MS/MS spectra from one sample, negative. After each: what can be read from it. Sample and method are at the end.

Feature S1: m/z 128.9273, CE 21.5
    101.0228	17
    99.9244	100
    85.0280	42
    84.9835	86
Likely inorganic or metal-containing ion. This scan alone may not settle the call. The spectrum may be mixed. Observed at 41.0 min.

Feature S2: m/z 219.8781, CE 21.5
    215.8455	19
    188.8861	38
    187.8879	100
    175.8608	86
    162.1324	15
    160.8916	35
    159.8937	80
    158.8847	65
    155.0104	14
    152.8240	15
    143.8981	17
Likely inorganic or metal-containing ion. Observed at 41.0 min.

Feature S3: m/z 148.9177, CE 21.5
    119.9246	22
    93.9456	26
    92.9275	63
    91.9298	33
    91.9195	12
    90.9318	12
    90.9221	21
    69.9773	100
Likely inorganic or metal-containing ion. Observed at 41.0 min.

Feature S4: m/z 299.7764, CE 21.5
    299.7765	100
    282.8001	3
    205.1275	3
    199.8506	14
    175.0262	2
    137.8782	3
Likely inorganic or metal-containing ion. Observed at 41.0 min.

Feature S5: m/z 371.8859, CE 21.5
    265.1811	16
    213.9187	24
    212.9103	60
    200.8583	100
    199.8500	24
Likely inorganic or metal-containing ion. Observed at 41.0 min.

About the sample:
Organism: Solanum lycopersicum
MS platform: Thermo Q Exactive Plus Orbitrap
Sample metadata: treatment: control (no waterlogging); material: roots; strain: Moneymaker; extract: isopropanol/chloroform/methanol lipid extraction; method: C30 reversed phase, negative mode; chromatography: Reversed phase; Thermo Accucore C30 (150 x 2.1mm,2.6um)
Title: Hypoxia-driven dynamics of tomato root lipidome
